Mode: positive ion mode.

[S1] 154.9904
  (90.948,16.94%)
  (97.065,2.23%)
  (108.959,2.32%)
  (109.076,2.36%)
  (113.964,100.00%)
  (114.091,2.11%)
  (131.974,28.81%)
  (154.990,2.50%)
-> Reads as inorganic or metal-containing ion. Observed at 280 s.

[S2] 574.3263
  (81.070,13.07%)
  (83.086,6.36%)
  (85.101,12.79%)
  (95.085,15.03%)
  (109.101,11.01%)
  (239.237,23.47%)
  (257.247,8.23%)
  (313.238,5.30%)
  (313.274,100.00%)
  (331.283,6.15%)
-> A weak lead: SQMG 16:0, C25H48O11S, [M+NH4]+. Observed at 285 s.
Assigned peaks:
- 81.070: C6H9+
- 83.086: C6H11+
- 85.101: C6H13+
- 95.085: C7H11+
- 109.101: C8H13+
- 239.237: C16H31O+
- 257.247: C16H33O2+
- 313.238: C18H33O4+
- 313.274: C19H37O3+
- 331.283: C19H39O4+

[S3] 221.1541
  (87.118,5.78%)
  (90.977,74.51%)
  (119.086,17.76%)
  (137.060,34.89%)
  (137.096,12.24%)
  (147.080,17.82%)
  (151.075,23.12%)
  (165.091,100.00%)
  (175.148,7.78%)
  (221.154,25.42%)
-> Tentatively 2,6-Di-tert-butyl-1,4-benzoquinone, CC(C)(C)C1=CC(=O)C=C(C(C)(C)C)C1=O (C14H20O2, [M+H]+). Observed at 294 s.
Candidates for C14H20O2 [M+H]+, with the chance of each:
- 0.62 2,6-Di-tert-butyl-1,4-benzoquinone, CC(C)(C)C1=CC(=O)C=C(C(C)(C)C)C1=O
- 0.07 CC(C)(C)C1=CC(=O)C(C(C)(C)C)=CC1=O
- 0.06 2,2,5,7,8-Pentamethyl-6-chromanol, Cc1c(C)c2c(c(C)c1O)CCC(C)(C)O2
- 0.04 2,6-di(butan-2-yl)cyclohexa-2,5-diene-1,4-dione, CCC(C)C1=CC(=O)C=C(C(C)CC)C1=O
- 0.21 none of these
Assigned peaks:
- 119.086: C9H11+
- 137.060: C8H9O2+ (loss of C6H12)
- 137.096: C9H13O+ (loss of C5H8O)
- 147.080: C10H11O+ (loss of C4H10O)
- 151.075: C9H11O2+ (loss of C5H10)
- 165.091: C10H13O2+ (loss of C4H8)
- 175.148: C13H19+ (loss of CH2O2)
- 221.154: C14H21O2+ precursor

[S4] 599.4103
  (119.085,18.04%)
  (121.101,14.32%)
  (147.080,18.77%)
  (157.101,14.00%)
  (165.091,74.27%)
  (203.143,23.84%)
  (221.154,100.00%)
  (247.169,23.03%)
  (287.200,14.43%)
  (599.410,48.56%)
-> Ion formula probably C40H55O4+. Observed at 313 s.
Assigned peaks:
- 119.085: C9H11+
- 121.101: C9H13+
- 147.080: C10H11O+
- 157.101: C12H13+
- 165.091: C10H13O2+
- 203.143: C14H19O+
- 221.154: C14H21O2+
- 247.169: C16H23O2+
- 287.200: C19H27O2+
- 599.410: C40H55O4+ precursor

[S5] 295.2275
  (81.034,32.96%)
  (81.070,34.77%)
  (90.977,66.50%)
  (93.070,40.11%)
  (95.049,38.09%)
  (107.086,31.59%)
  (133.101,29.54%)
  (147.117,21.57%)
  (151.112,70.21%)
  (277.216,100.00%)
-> C18H31O3+; most likely C18H30O3 as [M+H]+. No structure assigned. Observed at 315 s.
Assigned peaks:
- 81.034: C5H5O+
- 81.070: C6H9+
- 93.070: C7H9+
- 95.049: C6H7O+
- 107.086: C8H11+
- 133.101: C10H13+
- 147.117: C11H15+
- 151.112: C10H15O+
- 277.216: C18H29O2+ (loss of H2O)

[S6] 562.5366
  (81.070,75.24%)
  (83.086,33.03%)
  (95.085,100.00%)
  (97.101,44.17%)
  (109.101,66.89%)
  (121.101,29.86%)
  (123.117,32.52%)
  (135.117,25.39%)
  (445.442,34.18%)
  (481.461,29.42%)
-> Low-mass fragments fit 135.117 C10H15+, 123.117 C9H15+, 121.101 C9H13+, 109.101 C8H13+, 97.101 C7H13+, 95.085 C7H11+, 83.086 C6H11+, 81.070 C6H9+. Tentative formulas, best first: C40H68N+ (score 0.20, explains 85%). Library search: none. Observed at 351 s.

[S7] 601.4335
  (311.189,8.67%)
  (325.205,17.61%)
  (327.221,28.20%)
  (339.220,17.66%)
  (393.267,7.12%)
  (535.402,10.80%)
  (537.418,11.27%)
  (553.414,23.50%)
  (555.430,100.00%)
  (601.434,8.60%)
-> Losses from the precursor: CH2O2 to 555.430, CH2O2 + H2O to 537.418. No formula scored well. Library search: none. Observed at 351 s.

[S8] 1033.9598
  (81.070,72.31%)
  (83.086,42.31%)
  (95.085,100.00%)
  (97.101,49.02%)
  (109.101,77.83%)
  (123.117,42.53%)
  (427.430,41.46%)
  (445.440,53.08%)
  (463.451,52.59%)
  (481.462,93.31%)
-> Ion formula probably C62H129O10+. Observed at 351 s.
Assigned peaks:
- 81.070: C6H9+
- 83.086: C6H11+
- 95.085: C7H11+
- 97.101: C7H13+
- 109.101: C8H13+
- 123.117: C9H15+
- 427.430: C31H55+
- 445.440: C31H57O+
- 463.451: C31H59O2+
- 481.462: C31H61O3+

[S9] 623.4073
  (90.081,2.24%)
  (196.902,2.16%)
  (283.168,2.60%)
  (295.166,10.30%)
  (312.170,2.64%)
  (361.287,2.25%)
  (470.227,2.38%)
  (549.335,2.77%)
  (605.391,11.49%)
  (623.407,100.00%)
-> C40H56NaO4+; most likely C40H56O4 as [M+Na]+. No structure assigned. Observed at 381 s.
Candidates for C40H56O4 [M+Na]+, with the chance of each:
- 0.25 9'-cis-neoxanthin, CC(C=C=C1C(C)(C)CC(O)CC1(C)O)=CC=CC(C)=CC=CC=C(C)C=CC=C(C)C=CC12OC1(C)CC(O)CC2(C)C
- 0.75 none of these
Assigned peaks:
- 295.166: C18H24NaO2+
- 312.170: C18H25NaO3+•
- 549.335: C36H46NaO3+ (loss of C4H10O)
- 623.407: C40H56NaO4+ precursor

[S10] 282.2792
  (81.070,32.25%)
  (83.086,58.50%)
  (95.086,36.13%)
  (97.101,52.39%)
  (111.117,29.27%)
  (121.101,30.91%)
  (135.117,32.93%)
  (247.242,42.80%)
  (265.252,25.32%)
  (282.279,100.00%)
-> A weak lead: FA 18:1 amide, C18H35NO, [M+H]+. Observed at 408 s.
Assigned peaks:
- 81.070: C6H9+
- 83.086: C6H11+
- 95.086: C7H11+
- 97.101: C7H13+
- 111.117: C8H15+
- 121.101: C9H13+
- 135.117: C10H15+
- 247.242: C18H31+ (loss of H2O + NH3)
- 265.252: C18H33O+ (loss of NH3)
- 282.279: C18H36NO+ precursor

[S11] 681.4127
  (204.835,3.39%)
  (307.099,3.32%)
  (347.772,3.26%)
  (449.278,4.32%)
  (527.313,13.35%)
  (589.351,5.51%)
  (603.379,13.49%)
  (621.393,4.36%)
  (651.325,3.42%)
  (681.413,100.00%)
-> Tentatively Fucoxanthin, CC(=O)OC1CC(C)(C)C(=C=CC(C)=CC=CC(C)=CC=CC=C(C)C=CC=C(C)C(=O)CC23OC2(C)CC(O)CC3(C)C)C(C)(O)C1 (C42H58O6, [M+Na]+). Observed at 415 s.
Candidates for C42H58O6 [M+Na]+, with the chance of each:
- 0.55 Fucoxanthin, CC(=O)OC1CC(C)(C)C(=C=CC(C)=CC=CC(C)=CC=CC=C(C)C=CC=C(C)C(=O)CC23OC2(C)CC(O)CC3(C)C)C(C)(O)C1
- 0.45 none of these
Assigned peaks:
- 603.379: C40H52NaO3+ (loss of C2H6O3)
- 681.413: C42H58NaO6+ precursor

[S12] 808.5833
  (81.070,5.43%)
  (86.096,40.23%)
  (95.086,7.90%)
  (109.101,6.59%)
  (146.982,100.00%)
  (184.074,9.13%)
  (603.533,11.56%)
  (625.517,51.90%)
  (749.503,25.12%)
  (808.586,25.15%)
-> C44H84NNaO8P+; most likely C44H84NO8P as [M+Na]+. No structure assigned. Class: Glycerophospholipids. Observed at 453 s.
Assigned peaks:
- 81.070: C6H9+
- 86.096: C5H12N+
- 95.086: C7H11+
- 109.101: C8H13+
- 146.982: C2H5NaO4P+
- 808.586: C44H84NNaO8P+ precursor

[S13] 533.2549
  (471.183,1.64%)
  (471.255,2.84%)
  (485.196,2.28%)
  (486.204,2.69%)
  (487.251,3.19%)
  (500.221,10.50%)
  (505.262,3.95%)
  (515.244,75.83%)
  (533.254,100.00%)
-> C33H33N4O3+; most likely C33H32N4O3 as [M+H]+. No structure assigned. Class: Tetrapyrroles and derivatives. Observed at 457 s.
Assigned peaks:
- 487.251: C32H31N4O+ (loss of CH2O2)
- 500.221: C32H28N4O2+•
- 505.262: C32H33N4O2+ (loss of CO)
- 515.244: C33H31N4O2+ (loss of H2O)
- 533.254: C33H33N4O3+ precursor

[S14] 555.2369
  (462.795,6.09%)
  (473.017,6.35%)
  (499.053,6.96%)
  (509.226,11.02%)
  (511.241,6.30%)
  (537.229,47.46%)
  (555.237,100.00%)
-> C33H32N4NaO3+; most likely C33H32N4O3 as [M+Na]+. No structure assigned. Class: Tetrapyrroles and derivatives. This ion alone may not settle the call. Observed at 463 s.
Assigned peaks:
- 537.229: C33H30N4NaO2+ (loss of H2O)
- 555.237: C33H32N4NaO3+ precursor

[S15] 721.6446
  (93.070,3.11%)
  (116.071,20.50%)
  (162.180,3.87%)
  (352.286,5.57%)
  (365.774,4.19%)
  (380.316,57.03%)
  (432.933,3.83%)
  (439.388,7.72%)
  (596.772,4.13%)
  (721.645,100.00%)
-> Low-mass fragments fit 116.071 C5H10NO2+, 93.070 C7H9+. Tentative formulas, best first: C44H85N2O5+ (score 0.43, explains 70%). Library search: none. Observed at 465 s.

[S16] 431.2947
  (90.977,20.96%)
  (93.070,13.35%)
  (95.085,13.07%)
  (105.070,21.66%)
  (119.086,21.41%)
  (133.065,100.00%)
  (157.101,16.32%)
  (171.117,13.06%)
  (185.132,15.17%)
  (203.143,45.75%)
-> C30H39O2+; most likely C30H38O2 as [M+H]+. No structure assigned. Observed at 473 s.
Candidates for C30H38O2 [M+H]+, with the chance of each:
- 0.14 CC(C=O)=CC=CC(C)=CC=CC=C(C)C=CC=C(C)C=CC1=C(C)C(=O)CCC1(C)C (in silico)
- 0.86 none of these
Assigned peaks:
- 93.070: C7H9+
- 95.085: C7H11+
- 105.070: C8H9+
- 119.086: C9H11+
- 133.065: C9H9O+
- 157.101: C12H13+
- 171.117: C13H15+
- 185.132: C14H17+
- 203.143: C14H19O+

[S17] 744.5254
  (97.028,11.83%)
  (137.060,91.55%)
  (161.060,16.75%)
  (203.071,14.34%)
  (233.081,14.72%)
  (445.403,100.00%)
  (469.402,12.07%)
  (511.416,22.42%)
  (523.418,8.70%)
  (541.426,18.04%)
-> Ion formula probably C40H74NO11+. Observed at 490 s.
Assigned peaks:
- 97.028: C5H5O2+
- 137.060: C8H9O2+
- 161.060: C10H9O2+
- 203.071: C12H11O3+
- 233.081: C13H13O4+
- 445.403: C30H53O2+
- 523.418: C28H59O8+

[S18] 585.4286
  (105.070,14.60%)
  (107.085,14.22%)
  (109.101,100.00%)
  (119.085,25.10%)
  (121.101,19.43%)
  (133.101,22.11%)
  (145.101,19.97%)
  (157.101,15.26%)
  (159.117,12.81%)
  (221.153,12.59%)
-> Tentatively Antheraxanthin, CC(C=CC=C(C)C=CC1=C(C)CC(O)CC1(C)C)=CC=CC=C(C)C=CC=C(C)C=CC12OC1(C)CC(O)CC2(C)C or a related isomer (C40H56O3, [M+H]+). Observed at 508 s.
Candidates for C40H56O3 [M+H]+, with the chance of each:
- 0.30 capsanthin, CC(C=CC=C(C)C=CC(=O)C1(C)CC(O)CC1(C)C)=CC=CC=C(C)C=CC=C(C)C=CC1=C(C)CC(O)CC1(C)C
- 0.26 Antheraxanthin, CC(C=CC=C(C)C=CC1=C(C)CC(O)CC1(C)C)=CC=CC=C(C)C=CC=C(C)C=CC12OC1(C)CC(O)CC2(C)C
- 0.06 CC(=O)CCCC(C)(C)C(=O)C=CC(C)=CC=CC(C)=CC=CC=C(C)C=CC=C(C)C=CC12OC1(C)CCCC2(C)C
- 0.38 none of these
Assigned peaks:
- 105.070: C8H9+
- 107.085: C8H11+
- 109.101: C8H13+
- 119.085: C9H11+
- 121.101: C9H13+
- 133.101: C10H13+
- 145.101: C11H13+
- 157.101: C12H13+
- 159.117: C12H15+
- 221.153: C14H21O2+

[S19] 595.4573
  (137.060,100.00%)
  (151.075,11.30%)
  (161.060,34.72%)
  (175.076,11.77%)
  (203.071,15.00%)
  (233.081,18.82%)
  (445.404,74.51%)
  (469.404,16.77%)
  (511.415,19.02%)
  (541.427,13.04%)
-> C35H63O7+; most likely C35H62O7 as [M+H]+. No structure assigned. Observed at 512 s.
Assigned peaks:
- 137.060: C8H9O2+
- 151.075: C9H11O2+
- 161.060: C10H9O2+
- 175.076: C11H11O2+
- 203.071: C12H11O3+
- 233.081: C13H13O4+
- 445.404: C30H53O2+
- 469.404: C32H53O2+
- 511.415: C34H55O3+ (loss of CH8O4)
- 541.427: C35H57O4+ (loss of 3 H2O)

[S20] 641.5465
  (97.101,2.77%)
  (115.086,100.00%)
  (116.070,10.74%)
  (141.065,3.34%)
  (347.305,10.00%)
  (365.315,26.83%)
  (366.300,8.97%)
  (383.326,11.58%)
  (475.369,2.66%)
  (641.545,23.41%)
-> C37H73N2O6+; most likely C37H72N2O6 as [M+H]+. No structure assigned. Class: Carboxylic acids and derivatives. Observed at 529 s.
Candidates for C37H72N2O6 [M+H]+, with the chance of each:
- 0.12 CC(C)CCCCCCCCCCCC(CC(=O)NC(CCCN)C(=O)O)OC(=O)CC(O)CCCCCCCCCC(C)C (in silico)
- 0.04 CC(C)CCCCCCCCCCCC(O)CC(=O)NC(CCCN)C(=O)OC(CCCCCCCCCC(C)C)CC(=O)O (in silico)
- 0.84 none of these
Assigned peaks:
- 115.086: C5H11N2O+
- 116.070: C5H10NO2+
- 347.305: C22H39N2O+
- 365.315: C22H41N2O2+
- 366.300: C22H40NO3+
- 383.326: C22H43N2O3+
- 641.545: C37H73N2O6+ precursor

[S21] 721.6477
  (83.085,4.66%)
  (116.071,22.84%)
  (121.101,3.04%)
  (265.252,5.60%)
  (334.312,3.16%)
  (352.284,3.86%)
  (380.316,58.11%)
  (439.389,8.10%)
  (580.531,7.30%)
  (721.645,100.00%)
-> Low-mass fragments fit 121.101 C9H13+, 116.071 C5H10NO2+, 83.085 C6H11+. Tentative formulas, best first: C44H85N2O5+ (score 0.17, explains 77%). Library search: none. Observed at 532 s.

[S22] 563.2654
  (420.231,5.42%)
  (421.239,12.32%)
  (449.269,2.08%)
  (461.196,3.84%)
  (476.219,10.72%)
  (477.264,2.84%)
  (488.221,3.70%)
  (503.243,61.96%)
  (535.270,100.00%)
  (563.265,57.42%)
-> Ion formula probably C34H35N4O4+. Class: Tetrapyrroles and derivatives. Observed at 539 s.
Candidates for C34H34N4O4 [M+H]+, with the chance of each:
- 0.20 C=CC1=C(C)c2cc3[nH]c(cc4nc(cc5[nH]c(cc1n2)c(C)c5CCC(=O)O)C(CCOC=O)=C4C)c(C)c3C=C
- 0.80 none of these
Assigned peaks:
- 420.231: C30H30NO+
- 476.219: C32H30NO3+ (loss of C2H5N3O)
- 503.243: C32H31N4O2+ (loss of C2H4O2)
- 535.270: C33H35N4O3+ (loss of CO)
- 563.265: C34H35N4O4+ precursor

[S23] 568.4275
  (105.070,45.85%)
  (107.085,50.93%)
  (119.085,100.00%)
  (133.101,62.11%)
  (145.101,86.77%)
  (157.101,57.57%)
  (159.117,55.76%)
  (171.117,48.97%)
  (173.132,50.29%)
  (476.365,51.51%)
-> Low-mass fragments fit 173.132 C13H17+, 171.117 C13H15+, 159.117 C12H15+, 157.101 C12H13+, 145.101 C11H13+, 133.101 C10H13+, 119.085 C9H11+, 107.085 C8H11+, 105.070 C8H9+. Tentative formulas, best first: C36H59NO2P+ (score 0.13, explains 100%). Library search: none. Observed at 541 s.

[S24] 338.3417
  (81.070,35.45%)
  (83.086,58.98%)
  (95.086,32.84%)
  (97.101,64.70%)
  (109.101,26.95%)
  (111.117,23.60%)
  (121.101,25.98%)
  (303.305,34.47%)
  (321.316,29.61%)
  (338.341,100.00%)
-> C22H44NO+; most likely C22H43NO as [M+H]+. No structure assigned. Observed at 543 s.
Assigned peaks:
- 81.070: C6H9+
- 83.086: C6H11+
- 95.086: C7H11+
- 97.101: C7H13+
- 109.101: C8H13+
- 111.117: C8H15+
- 121.101: C9H13+
- 303.305: C22H39+ (loss of H2O + NH3)
- 321.316: C22H41O+ (loss of NH3)
- 338.341: C22H44NO+ precursor

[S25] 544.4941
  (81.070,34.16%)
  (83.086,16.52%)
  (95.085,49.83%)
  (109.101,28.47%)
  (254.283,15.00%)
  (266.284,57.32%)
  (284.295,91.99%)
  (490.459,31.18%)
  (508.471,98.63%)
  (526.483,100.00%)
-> A weak lead: Cer 32:0;O4, C32H65NO5, [M+H]+. Observed at 548 s.
Assigned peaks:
- 81.070: C6H9+
- 83.086: C6H11+
- 95.085: C7H11+
- 109.101: C8H13+
- 254.283: C17H36N+
- 266.284: C18H36N+
- 284.295: C18H38NO+
- 490.459: C32H60NO2+ (loss of 3 H2O)
- 508.471: C32H62NO3+ (loss of 2 H2O)
- 526.483: C32H64NO4+ (loss of H2O)

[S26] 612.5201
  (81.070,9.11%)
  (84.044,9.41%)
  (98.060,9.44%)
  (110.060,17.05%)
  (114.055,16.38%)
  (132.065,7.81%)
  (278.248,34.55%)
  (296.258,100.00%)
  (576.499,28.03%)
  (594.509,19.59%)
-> A weak lead: Cer 36:2;O5, C36H69NO6, [M+H]+. Observed at 558 s.
Assigned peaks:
- 81.070: C6H9+
- 84.044: C4H6NO+
- 98.060: C5H8NO+
- 110.060: C6H8NO+
- 114.055: C5H8NO2+
- 132.065: C5H10NO3+
- 278.248: C18H32NO+
- 296.258: C18H34NO2+
- 576.499: C36H66NO4+ (loss of 2 H2O)
- 594.509: C36H68NO5+ (loss of H2O)

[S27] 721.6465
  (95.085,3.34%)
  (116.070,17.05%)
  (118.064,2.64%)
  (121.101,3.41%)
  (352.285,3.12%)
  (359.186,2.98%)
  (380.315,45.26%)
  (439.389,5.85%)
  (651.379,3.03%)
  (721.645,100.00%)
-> Low-mass fragments fit 121.101 C9H13+, 116.070 C5H10NO2+, 95.085 C7H11+. Tentative formulas, best first: C44H85N2O5+ (score 0.40, explains 66%). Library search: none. Observed at 562 s.

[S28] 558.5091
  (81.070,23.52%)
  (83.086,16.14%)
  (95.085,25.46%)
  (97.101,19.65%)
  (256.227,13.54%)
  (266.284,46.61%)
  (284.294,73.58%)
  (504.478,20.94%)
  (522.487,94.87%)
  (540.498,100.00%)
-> Likely the lipid Cer 33:0;O4 (C33H67NO5, [M+H]+). Observed at 568 s.
Assigned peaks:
- 81.070: C6H9+
- 83.086: C6H11+
- 95.085: C7H11+
- 97.101: C7H13+
- 256.227: C15H30NO2+
- 266.284: C18H36N+
- 284.294: C18H38NO+
- 504.478: C33H62NO2+ (loss of 3 H2O)
- 522.487: C33H64NO3+ (loss of 2 H2O)
- 540.498: C33H66NO4+ (loss of H2O)

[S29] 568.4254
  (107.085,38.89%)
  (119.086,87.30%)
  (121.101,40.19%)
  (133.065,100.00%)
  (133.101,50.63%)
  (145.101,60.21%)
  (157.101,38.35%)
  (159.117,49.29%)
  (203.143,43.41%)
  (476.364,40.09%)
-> Low-mass fragments fit 159.117 C12H15+, 157.101 C12H13+, 145.101 C11H13+, 133.101 C10H13+, 121.101 C9H13+, 119.086 C9H11+, 107.085 C8H11+. Tentative formulas, best first: C38H54N3O+ (score 0.10, explains 96%). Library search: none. Observed at 572 s.

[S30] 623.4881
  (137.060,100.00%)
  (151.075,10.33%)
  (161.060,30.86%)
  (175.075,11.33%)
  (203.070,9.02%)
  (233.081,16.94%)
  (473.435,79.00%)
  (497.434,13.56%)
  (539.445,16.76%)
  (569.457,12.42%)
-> C37H67O7+; most likely C37H66O7 as [M+H]+. No structure assigned. Observed at 572 s.
Assigned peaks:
- 137.060: C8H9O2+
- 151.075: C9H11O2+
- 161.060: C10H9O2+
- 175.075: C11H11O2+
- 203.070: C12H11O3+
- 233.081: C13H13O4+
- 473.435: C32H57O2+
- 497.434: C34H57O2+
- 539.445: C36H59O3+ (loss of CH8O4)
- 569.457: C37H61O4+ (loss of 3 H2O)

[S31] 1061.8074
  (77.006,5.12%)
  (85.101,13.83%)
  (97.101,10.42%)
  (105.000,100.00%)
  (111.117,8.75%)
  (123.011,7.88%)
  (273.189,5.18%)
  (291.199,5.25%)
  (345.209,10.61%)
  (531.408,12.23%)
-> Ion formula probably C60H117O10S2+. Observed at 627 s.
Candidates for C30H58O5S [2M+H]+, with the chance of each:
- 0.30 Didodecyl 3,3'-sulphinylbispropionate, CCCCCCCCCCCCOC(=O)CC[S+]([O-])CCC(=O)OCCCCCCCCCCCC
- 0.70 none of these
Assigned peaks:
- 77.006: C2H5OS+
- 85.101: C6H13+
- 97.101: C7H13+
- 105.000: C3H5O2S+
- 111.117: C8H15+
- 123.011: C3H7O3S+
- 273.189: C15H29O2S+
- 291.199: C15H31O3S+
- 345.209: C18H33O4S+

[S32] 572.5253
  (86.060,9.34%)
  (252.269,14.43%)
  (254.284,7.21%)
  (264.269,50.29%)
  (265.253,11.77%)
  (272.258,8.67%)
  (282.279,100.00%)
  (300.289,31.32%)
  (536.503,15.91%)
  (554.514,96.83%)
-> A weak lead: Cer 34:0;O4, C34H69NO5, [M+H]+. Observed at 630 s.
Assigned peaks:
- 86.060: C4H8NO+
- 252.269: C17H34N+
- 254.284: C17H36N+
- 264.269: C18H34N+
- 265.253: C18H33O+
- 272.258: C16H34NO2+
- 282.279: C18H36NO+
- 300.289: C18H38NO2+
- 536.503: C34H66NO3+ (loss of 2 H2O)
- 554.514: C34H68NO4+ (loss of H2O)

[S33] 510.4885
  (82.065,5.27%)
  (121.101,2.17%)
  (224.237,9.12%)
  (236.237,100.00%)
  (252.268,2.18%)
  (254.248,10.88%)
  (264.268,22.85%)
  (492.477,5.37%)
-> Likely the lipid Cer 32:1;O2 (C32H63NO3, [M+H]+). Observed at 640 s.
Assigned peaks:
- 82.065: C5H8N+
- 224.237: C15H30N+
- 236.237: C16H30N+
- 254.248: C16H32NO+
- 264.268: C18H34N+
- 492.477: C32H62NO2+ (loss of H2O)

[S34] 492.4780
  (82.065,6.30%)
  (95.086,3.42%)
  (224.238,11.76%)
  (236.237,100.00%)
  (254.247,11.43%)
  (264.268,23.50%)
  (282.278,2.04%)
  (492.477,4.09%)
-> A weak lead: Cer 32:1;O2, C32H63NO3, [M+H-H2O]+. Observed at 642 s.
Assigned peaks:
- 82.065: C5H8N+
- 224.238: C15H30N+
- 236.237: C16H30N+
- 254.247: C16H32NO+
- 264.268: C18H34N+
- 492.477: C32H62NO2+ precursor

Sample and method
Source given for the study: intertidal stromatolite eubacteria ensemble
Acquired on: Q Exactive
Preparation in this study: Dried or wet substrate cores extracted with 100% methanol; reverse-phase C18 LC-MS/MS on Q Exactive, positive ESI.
Time: day 2
Setting: Inflow of pool
Method: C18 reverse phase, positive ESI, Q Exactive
Core depth: middle
Extract: methanol (100%)
Material: stromatolite substrate core
Project: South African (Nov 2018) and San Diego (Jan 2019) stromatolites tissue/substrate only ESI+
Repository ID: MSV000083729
